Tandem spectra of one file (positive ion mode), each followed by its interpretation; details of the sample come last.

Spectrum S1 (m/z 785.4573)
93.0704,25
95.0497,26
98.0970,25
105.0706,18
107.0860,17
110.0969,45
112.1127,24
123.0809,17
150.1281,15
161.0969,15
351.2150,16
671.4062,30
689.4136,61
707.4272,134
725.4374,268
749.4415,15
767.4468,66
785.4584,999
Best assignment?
Losses from the precursor: C2H4O2 to 725.4374. Low-mass fragments fit 123.0809 C8H11O+, 112.1127 C7H14N+, 110.0969 C7H12N+, 107.0860 C8H11+, 105.0706 C8H9+, 98.0970 C6H12N+, 95.0497 C6H7O+, 93.0704 C7H9+. Eluted at 9.2 min.

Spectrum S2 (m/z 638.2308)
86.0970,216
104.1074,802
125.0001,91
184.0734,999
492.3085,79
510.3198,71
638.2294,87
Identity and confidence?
Low-mass fragments fit 104.1074 C5H14NO+, 86.0970 C5H12N+. Possible markers: 104.1074 (choline). Eluted at 9.2 min.

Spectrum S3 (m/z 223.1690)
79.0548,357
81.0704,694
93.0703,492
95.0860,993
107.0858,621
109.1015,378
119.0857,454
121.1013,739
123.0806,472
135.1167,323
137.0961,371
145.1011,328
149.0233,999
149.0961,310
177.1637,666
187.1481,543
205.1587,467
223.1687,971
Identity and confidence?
Losses from the precursor: H2O to 205.1587, 2 H2O to 187.1481, CH2O2 to 177.1637. Fragment formulas: 187.1481 C14H19+, 177.1637 C13H21+, 107.0858 C8H11+, 95.0860 C7H11+, 93.0703 C7H9+, 81.0704 C6H9+. The ion is C14H23O2+. Eluted at 9.3 min.

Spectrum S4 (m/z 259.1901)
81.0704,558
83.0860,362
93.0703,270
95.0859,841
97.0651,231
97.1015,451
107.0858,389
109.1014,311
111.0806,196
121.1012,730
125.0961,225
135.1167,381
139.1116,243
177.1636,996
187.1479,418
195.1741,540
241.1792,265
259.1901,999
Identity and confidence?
Losses from the precursor: H2O to 241.1792, CH2O2 + H2O to 195.1741. Fragments: 195.1741 C13H23O+, 187.1479 C14H19+, 177.1636 C13H21+, 97.1015 C7H13+, 95.0859 C7H11+, 81.0704 C6H9+. Likely Tetradecanedioic acid, O=C(O)CCCCCCCCCCCCC(=O)O or a close isomer (C14H26O4, [M+H]+). Likely class: Fatty Acyls. Eluted at 9.3 min.
Ranked candidates for C14H26O4 [M+H]+: Tetradecanedioic acid, O=C(O)CCCCCCCCCCCCC(=O)O, p=70% | something else, p=30%

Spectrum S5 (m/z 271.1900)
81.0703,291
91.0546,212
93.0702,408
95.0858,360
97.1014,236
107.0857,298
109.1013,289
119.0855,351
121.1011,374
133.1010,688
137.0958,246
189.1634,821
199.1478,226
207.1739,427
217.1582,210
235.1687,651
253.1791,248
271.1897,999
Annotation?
Losses from the precursor: H2O to 253.1791, 2 H2O to 235.1687, 3 H2O to 217.1582, CH2O2 + H2O to 207.1739. Peaks explained: 207.1739 C14H23O+, 189.1634 C14H21+, 119.0855 C9H11+, 107.0857 C8H11+, 95.0858 C7H11+, 93.0702 C7H9+. C15H27O4+; most likely C15H26O4 as [M+H]+. No structure assigned. Likely class: Fatty Acyls. Eluted at 9.3 min.

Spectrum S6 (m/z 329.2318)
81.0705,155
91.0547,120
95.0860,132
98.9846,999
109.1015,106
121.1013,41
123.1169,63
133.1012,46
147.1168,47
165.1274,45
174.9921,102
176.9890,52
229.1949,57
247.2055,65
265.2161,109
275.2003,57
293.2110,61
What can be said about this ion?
Losses from the precursor: CH2O2 + H2O to 265.2161. The ion is C18H33O5+. A better scan would help confirm this. Much of the strong signal is not assigned to this ion. Eluted at 9.3 min.

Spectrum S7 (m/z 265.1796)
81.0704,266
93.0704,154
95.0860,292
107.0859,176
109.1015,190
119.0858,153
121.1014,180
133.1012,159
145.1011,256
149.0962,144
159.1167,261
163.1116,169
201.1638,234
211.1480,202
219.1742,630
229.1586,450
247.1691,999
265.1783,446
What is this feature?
Losses from the precursor: H2O to 247.1691, 2 H2O to 229.1586, CH2O2 to 219.1742, CH2O2 + H2O to 201.1638. Assigned ions: 247.1691 C16H23O2+, 229.1586 C16H21O+, 219.1742 C15H23O+, 159.1167 C12H15+, 95.0860 C7H11+, 81.0704 C6H9+. C16H25O3+; most likely C16H24O3 as [M+H]+. No structure assigned. Eluted at 9.3 min.

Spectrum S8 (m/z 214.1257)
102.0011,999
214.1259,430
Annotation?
[M+H]+ of C11H19NOS, probably Octhilinone, CCCCCCCCn1sccc1=O. A better scan would help confirm this. Eluted at 9.4 min.
Ranked candidates for C11H19NOS [M+H]+: Octhilinone, CCCCCCCCn1sccc1=O, p=88% | something else, p=12%

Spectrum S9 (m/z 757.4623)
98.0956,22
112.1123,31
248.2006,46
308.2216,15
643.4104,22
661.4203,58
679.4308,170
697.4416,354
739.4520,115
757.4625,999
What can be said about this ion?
Assigned ions: 643.4104 C40H55N2O5+, 248.2006 C16H26NO+, 112.1123 C7H14N+. C42H65N2O10+; most likely C42H64N2O10 as [M+H]+. No structure assigned. Eluted at 9.5 min.

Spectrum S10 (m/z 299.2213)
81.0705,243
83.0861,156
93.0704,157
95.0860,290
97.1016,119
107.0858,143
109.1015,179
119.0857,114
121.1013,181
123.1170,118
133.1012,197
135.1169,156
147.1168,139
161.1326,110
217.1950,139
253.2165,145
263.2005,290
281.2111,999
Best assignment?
Losses from the precursor: H2O to 281.2111, 2 H2O to 263.2005, CH2O2 to 253.2165. Main product ions: 281.2111 C17H29O3+, 263.2005 C17H27O2+, 109.1015 C8H13+, 95.0860 C7H11+, 93.0704 C7H9+, 81.0705 C6H9+. The ion is C17H31O4+. Eluted at 9.5 min.

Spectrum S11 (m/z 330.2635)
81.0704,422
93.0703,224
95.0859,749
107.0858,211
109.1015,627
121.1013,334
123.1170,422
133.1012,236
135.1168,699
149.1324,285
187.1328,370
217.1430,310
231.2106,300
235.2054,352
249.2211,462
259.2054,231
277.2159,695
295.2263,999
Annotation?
Losses from the precursor: H2O + NH3 to 295.2263. Fragments: 277.2159 C18H29O2+, 249.2211 C17H29O+, 135.1168 C10H15+, 109.1015 C8H13+, 95.0859 C7H11+, 81.0704 C6H9+. C18H36NO4+; most likely C18H32O4 as [M+NH4]+. No structure assigned. Eluted at 9.5 min.

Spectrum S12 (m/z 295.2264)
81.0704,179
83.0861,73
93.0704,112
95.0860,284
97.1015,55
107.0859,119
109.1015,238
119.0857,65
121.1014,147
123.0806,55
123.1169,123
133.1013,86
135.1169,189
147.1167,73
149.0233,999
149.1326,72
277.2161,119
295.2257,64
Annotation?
Losses from the precursor: H2O to 277.2161. Fragment formulas: 135.1169 C10H15+, 109.1015 C8H13+, 95.0860 C7H11+. The ion is C18H31O3+. Eluted at 9.5 min.

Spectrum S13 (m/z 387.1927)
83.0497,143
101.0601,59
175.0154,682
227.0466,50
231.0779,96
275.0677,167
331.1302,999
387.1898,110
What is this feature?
Losses from the precursor: C4H8 to 331.1302. Main product ions: 331.1302 C17H19N2O5+, 275.0677 C13H11N2O5+. Tentative composition C21H27N2O5+. Eluted at 9.5 min.

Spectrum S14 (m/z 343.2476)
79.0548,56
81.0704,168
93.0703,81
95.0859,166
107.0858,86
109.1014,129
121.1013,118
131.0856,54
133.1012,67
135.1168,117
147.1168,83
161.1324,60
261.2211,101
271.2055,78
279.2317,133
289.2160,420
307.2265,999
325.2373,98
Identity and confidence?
Losses from the precursor: 2 H2O to 307.2265, 3 H2O to 289.2160, CH2O2 + H2O to 279.2317. Peaks explained: 289.2160 C19H29O2+, 95.0859 C7H11+, 81.0704 C6H9+. C19H35O5+; most likely C19H34O5 as [M+H]+. No structure assigned. Eluted at 9.6 min.
Ranked candidates for C19H34O5 [M+H]+: 8-oxononadecanedioic acid, O=C(O)CCCCCCCCCCC(=O)CCCCCCC(=O)O, p=7% | 10-oxononadecanedioic acid, O=C(O)CCCCCCCCC(=O)CCCCCCCCC(=O)O (in silico), p=7% | 2,2,14,14-tetramethyl-8-oxopentadecanedioic acid, CC(C)(CCCCCC(=O)CCCCCC(C)(C)C(=O)O)C(=O)O, p=3% | something else, p=83%

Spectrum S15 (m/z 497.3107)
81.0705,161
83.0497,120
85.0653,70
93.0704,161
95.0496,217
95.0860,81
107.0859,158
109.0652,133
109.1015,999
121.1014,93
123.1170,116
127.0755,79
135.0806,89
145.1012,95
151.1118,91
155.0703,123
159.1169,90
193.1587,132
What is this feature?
Main product ions: 109.1015 C8H13+, 95.0496 C6H7O+, 93.0704 C7H9+, 81.0705 C6H9+. C27H45O8+; most likely C27H44O8 as [M+H]+. No structure assigned. Eluted at 9.6 min.

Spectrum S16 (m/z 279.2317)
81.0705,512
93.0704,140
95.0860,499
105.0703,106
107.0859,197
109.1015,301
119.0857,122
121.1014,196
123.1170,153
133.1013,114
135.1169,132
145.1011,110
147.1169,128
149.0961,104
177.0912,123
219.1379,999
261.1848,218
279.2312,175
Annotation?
The ion is C18H31O2+. Eluted at 9.7 min.

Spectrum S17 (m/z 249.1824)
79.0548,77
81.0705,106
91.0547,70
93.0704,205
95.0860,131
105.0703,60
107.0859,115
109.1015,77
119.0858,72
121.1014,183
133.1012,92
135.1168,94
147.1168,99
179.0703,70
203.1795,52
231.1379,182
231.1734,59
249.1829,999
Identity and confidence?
Losses from the precursor: H2O to 231.1734. Fragment formulas: 107.0859 C8H11+, 95.0860 C7H11+, 93.0704 C7H9+. Tentative composition C14H26NaO2+. Eluted at 9.7 min.

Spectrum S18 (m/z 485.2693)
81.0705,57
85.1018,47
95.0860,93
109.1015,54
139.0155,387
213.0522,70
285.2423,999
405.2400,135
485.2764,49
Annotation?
Low-mass fragments fit 109.1015 C8H13+, 95.0860 C7H11+, 81.0705 C6H9+. Eluted at 9.7 min.

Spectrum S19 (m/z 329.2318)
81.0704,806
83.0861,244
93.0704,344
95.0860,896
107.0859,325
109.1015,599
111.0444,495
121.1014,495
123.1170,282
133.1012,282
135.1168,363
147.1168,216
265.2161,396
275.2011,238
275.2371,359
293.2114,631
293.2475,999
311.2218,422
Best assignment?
Losses from the precursor: H2O to 311.2218, 2 H2O to 293.2114, 3 H2O to 275.2011, CH2O2 + H2O to 265.2161. The ion is C18H33O5+. Eluted at 9.7 min.

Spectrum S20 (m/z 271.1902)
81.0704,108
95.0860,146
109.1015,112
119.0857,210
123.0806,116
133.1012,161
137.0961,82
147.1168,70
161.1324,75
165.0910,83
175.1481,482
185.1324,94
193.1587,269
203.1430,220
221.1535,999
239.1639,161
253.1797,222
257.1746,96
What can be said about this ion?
Losses from the precursor: H2O to 253.1797, CH4O to 239.1639. A weak lead: FA 14:2;O2 methyl ester, C15H26O4, [M+H]+. Eluted at 9.8 min.

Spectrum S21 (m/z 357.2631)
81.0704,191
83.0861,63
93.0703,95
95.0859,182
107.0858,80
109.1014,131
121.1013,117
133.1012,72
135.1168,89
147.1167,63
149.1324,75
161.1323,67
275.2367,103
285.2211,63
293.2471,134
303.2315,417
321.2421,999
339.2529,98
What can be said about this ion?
Losses from the precursor: 2 H2O to 321.2421, 3 H2O to 303.2315, CH2O2 + H2O to 293.2471. Peaks explained: 275.2367 C19H31O+, 109.1014 C8H13+, 95.0859 C7H11+, 81.0704 C6H9+. C20H37O5+; most likely C20H36O5 as [M+H]+. No structure assigned. Eluted at 9.8 min.

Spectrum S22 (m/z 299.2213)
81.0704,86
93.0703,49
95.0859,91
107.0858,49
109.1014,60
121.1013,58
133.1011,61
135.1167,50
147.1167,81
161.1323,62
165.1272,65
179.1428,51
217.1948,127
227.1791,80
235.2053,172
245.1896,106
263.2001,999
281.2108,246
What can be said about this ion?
Losses from the precursor: H2O to 281.2108, 2 H2O to 263.2001, 3 H2O to 245.1896, CH2O2 + H2O to 235.2053. Fragment formulas: 235.2053 C16H27O+, 217.1948 C16H25+. C17H31O4+; most likely C17H30O4 as [M+H]+. No structure assigned. Eluted at 9.9 min.

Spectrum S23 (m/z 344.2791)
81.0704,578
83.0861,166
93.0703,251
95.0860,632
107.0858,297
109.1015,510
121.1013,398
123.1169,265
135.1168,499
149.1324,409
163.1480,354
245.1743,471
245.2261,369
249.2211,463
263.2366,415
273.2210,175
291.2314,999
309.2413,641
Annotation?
Fragment formulas: 109.1015 C8H13+, 95.0860 C7H11+, 81.0704 C6H9+. C19H38NO4+; most likely C19H34O4 as [M+NH4]+. No structure assigned. Eluted at 9.9 min.

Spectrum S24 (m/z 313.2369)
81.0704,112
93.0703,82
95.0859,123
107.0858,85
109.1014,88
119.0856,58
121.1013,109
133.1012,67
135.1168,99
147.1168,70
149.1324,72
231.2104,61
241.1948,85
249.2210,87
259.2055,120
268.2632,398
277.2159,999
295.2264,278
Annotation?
Losses from the precursor: H2O to 295.2264, 2 H2O to 277.2159, 3 H2O to 259.2055. Main product ions: 259.2055 C18H27O+, 249.2210 C17H29O+, 135.1168 C10H15+, 109.1014 C8H13+, 95.0859 C7H11+, 81.0704 C6H9+. C18H33O4+; most likely C18H32O4 as [M+H]+. No structure assigned. Eluted at 9.9 min.

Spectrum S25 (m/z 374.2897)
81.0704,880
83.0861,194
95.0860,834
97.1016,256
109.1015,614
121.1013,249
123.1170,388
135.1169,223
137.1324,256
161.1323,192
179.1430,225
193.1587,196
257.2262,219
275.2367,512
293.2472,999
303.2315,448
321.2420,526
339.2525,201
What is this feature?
Losses from the precursor: H2O + NH3 to 339.2525. Main product ions: 275.2367 C19H31O+, 123.1170 C9H15+, 109.1015 C8H13+, 97.1016 C7H13+, 95.0860 C7H11+, 81.0704 C6H9+. C20H40NO5+; most likely C20H36O5 as [M+NH4]+. No structure assigned. Eluted at 9.9 min.

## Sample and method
Source given for the study: environmental samples
Mass spectrometer: Q Exactive
Study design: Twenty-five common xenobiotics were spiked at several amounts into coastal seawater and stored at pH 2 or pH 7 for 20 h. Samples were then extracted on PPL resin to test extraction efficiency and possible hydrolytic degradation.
Time: 20 h
Setting: coastal seawater pier
Dose: 1 ng
Material: seawater extracted on PPL resin
Treatment: xenobiotic mix spike
Storage ph: 2
Dataset: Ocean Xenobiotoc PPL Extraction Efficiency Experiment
